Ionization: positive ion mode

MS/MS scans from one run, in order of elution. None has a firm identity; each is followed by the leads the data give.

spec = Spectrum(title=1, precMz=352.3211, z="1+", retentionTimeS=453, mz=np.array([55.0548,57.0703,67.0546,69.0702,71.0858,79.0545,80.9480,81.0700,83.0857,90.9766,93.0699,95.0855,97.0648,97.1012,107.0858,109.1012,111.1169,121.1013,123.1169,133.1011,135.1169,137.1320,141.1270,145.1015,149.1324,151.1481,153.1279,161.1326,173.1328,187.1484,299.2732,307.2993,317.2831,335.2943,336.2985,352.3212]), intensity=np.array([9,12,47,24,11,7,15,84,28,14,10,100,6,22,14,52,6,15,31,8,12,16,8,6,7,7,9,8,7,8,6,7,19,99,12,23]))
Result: A weak lead: FA 22:3, C22H38O2, [M+NH4]+.
Fragment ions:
55.0548 = C4H7+
57.0703 = C4H9+
67.0546 = C5H7+
69.0702 = C5H9+
71.0858 = C5H11+
79.0545 = C6H7+
81.0700 = C6H9+
83.0857 = C6H11+
93.0699 = C7H9+
95.0855 = C7H11+
97.0648 = C6H9O+
97.1012 = C7H13+
107.0858 = C8H11+
109.1012 = C8H13+
111.1169 = C8H15+
121.1013 = C9H13+
123.1169 = C9H15+
133.1011 = C10H13+
135.1169 = C10H15+
137.1320 = C10H17+
141.1270 = C9H17O+
145.1015 = C11H13+
149.1324 = C11H17+
151.1481 = C11H19+
153.1279 = C10H17O+
161.1326 = C12H17+
173.1328 = C13H17+
187.1484 = C14H19+
299.2732 = C22H35+ (2 H2O + NH3 lost)
307.2993 = C21H39O+ (CH3NO lost)
317.2831 = C22H37O+ (H2O + NH3 lost)
335.2943 = C22H39O2+ (NH3 lost)
352.3212 = precursor

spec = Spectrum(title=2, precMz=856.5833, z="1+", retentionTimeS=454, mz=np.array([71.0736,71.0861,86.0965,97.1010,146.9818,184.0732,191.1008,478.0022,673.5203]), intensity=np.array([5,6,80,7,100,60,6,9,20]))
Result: Likely the lipid PC 40:6 (C48H84NO8P, [M+Na]+).
Fragment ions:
71.0861 = C5H11+
86.0965 = C5H12N+
97.1010 = C7H13+
146.9818 = C2H5NaO4P+
673.5203 = C45H69O4+

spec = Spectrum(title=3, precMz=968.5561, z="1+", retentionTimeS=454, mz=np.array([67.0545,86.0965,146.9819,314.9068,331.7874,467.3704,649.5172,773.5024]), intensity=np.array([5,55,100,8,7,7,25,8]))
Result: By mass alone: 86.0965 C5H12N+, 67.0545 C5H7+.

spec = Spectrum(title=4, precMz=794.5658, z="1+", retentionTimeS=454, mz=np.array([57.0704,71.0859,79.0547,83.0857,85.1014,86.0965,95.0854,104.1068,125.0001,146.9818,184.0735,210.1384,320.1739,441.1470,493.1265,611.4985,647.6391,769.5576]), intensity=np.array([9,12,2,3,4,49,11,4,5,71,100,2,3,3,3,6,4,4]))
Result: Ion formula probably C45H81NO8P+.
Fragment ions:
57.0704 = C4H9+
71.0859 = C5H11+
85.1014 = C6H13+
86.0965 = C5H12N+
95.0854 = C7H11+
104.1068 = C5H14NO+
125.0001 = C2H6O4P+
184.0735 = C5H15NO4P+

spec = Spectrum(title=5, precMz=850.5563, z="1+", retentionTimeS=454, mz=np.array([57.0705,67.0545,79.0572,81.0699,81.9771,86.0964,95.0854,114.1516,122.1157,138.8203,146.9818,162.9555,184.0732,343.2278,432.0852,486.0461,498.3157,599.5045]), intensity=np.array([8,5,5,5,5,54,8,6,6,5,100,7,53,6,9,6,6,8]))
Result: By mass alone: 95.0854 C7H11+, 86.0964 C5H12N+, 81.0699 C6H9+, 57.0705 C4H9+.

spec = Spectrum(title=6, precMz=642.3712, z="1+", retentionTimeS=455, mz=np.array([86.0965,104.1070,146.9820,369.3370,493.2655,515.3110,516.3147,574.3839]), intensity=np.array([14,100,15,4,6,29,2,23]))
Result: By mass alone: 104.1070 C5H14NO+, 86.0965 C5H12N+.

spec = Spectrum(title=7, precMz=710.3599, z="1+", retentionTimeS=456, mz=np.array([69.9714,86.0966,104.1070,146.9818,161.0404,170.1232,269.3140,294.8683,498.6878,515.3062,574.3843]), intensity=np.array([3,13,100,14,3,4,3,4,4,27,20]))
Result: By mass alone: 104.1070 C5H14NO+, 86.0966 C5H12N+.

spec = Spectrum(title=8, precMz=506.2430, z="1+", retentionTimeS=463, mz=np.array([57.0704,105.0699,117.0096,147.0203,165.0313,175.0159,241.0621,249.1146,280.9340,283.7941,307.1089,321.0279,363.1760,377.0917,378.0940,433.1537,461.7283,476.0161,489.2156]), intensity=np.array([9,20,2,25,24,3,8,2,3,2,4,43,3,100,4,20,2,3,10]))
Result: Ion C23H42NO7P2+, likely [M+NH4]+ of C23H38O7P2; structure open. A better scan would help confirm this.
Fragment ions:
57.0704 = C4H9+
105.0699 = C8H9+
147.0203 = C5H8O3P+
165.0313 = C5H10O4P+
241.0621 = C11H14O4P+
321.0279 = C11H15O7P2+
377.0917 = C15H23O7P2+
433.1537 = C19H31O7P2+ (C4H11N lost)
489.2156 = C23H39O7P2+ (NH3 lost)
Chance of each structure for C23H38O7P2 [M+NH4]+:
CC(C)(C)c1cc(C(C)(C)C)c(OP2OCC3(CO2)COP(=O)(O)OC3)c(C(C)(C)C)c1 (in silico): 13%
something else: 87%

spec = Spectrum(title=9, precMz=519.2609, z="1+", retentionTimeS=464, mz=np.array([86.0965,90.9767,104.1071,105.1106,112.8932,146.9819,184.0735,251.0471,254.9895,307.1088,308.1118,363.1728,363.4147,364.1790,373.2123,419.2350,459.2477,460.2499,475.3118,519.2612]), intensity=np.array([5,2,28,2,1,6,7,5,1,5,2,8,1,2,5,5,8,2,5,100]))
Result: By mass alone: 104.1071 C5H14NO+, 86.0965 C5H12N+.

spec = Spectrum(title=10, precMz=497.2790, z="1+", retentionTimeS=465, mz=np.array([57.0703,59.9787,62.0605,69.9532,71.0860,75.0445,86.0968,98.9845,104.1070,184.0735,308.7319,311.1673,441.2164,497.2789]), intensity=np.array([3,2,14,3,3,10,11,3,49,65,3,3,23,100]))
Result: Neutral losses: C4H8 to 441.2164. By mass alone: 104.1070 C5H14NO+, 86.0968 C5H12N+, 75.0445 C3H7O2+, 62.0605 C2H8NO+.

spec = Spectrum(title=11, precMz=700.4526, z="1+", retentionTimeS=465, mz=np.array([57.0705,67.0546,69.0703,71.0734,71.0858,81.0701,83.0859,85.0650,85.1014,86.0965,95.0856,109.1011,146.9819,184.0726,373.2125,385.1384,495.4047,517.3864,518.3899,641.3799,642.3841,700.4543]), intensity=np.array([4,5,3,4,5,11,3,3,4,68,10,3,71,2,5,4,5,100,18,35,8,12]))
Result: A weak lead: PC 27:1;O, C35H68NO9P, [M+Na]+.
Fragment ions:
57.0705 = C4H9+
67.0546 = C5H7+
71.0858 = C5H11+
81.0701 = C6H9+
86.0965 = C5H12N+
95.0856 = C7H11+
146.9819 = C2H5NaO4P+
385.1384 = C16H27NaO7P+
495.4047 = C30H55O5+
517.3864 = C30H54NaO5+
641.3799 = C32H59NaO9P+ (C3H9N lost)
700.4543 = precursor

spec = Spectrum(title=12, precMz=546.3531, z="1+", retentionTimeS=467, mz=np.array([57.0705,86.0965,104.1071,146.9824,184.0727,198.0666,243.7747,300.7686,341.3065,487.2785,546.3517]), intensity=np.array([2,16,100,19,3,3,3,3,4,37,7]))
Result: Ion C26H54NNaO7P+, likely [M+Na]+ of C26H54NO7P; structure open. Likely class: Glycerophospholipids.
Fragment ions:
86.0965 = C5H12N+
104.1071 = C5H14NO+
146.9824 = C2H5NaO4P+
487.2785 = C23H45NaO7P+ (C3H9N lost)
546.3517 = precursor

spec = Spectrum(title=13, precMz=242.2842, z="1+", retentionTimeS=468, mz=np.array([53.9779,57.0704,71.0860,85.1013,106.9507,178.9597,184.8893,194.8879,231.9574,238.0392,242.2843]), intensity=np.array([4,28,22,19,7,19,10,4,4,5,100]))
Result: Composition C16H36N+; not identified further. Likely class: Organonitrogen compounds. A better scan would help confirm this.
Fragment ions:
57.0704 = C4H9+
71.0860 = C5H11+
85.1013 = C6H13+
242.2843 = precursor

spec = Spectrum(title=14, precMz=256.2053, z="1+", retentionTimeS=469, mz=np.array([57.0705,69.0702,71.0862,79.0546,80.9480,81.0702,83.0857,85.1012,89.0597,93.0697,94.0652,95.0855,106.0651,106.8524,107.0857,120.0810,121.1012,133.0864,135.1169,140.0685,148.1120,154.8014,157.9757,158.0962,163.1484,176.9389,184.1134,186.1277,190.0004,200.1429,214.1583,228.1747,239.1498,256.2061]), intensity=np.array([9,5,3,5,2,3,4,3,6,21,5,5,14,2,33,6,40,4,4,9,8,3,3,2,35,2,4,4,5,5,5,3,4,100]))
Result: Ion C18H26N+, likely [M+H]+ of C18H25N; structure open.
Fragment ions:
57.0705 = C4H9+
69.0702 = C5H9+
71.0862 = C5H11+
79.0546 = C6H7+
81.0702 = C6H9+
83.0857 = C6H11+
85.1012 = C6H13+
93.0697 = C7H9+
94.0652 = C6H8N+
95.0855 = C7H11+
106.0651 = C7H8N+
107.0857 = C8H11+
120.0810 = C8H10N+
121.1012 = C9H13+
135.1169 = C10H15+
148.1120 = C10H14N+
158.0962 = C11H12N+ (C7H14 lost)
163.1484 = C12H19+ (C6H7N lost)
186.1277 = C13H16N+ (C5H10 lost)
200.1429 = C14H18N+ (C4H8 lost)
214.1583 = C15H20N+ (C3H6 lost)
228.1747 = C16H22N+ (C2H4 lost)
256.2061 = precursor
Chance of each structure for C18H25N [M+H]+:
3,5-diethyl-1-phenyl-2-propyl-2H-pyridine, CCCC1C(CC)=CC(CC)=CN1c1ccccc1: 29%
something else: 71%

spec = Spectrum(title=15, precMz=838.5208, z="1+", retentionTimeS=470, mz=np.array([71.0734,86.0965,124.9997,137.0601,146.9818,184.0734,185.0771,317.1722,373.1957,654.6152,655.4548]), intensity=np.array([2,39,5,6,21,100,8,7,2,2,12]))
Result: By mass alone: 137.0601 C8H9O2+, 86.0965 C5H12N+.
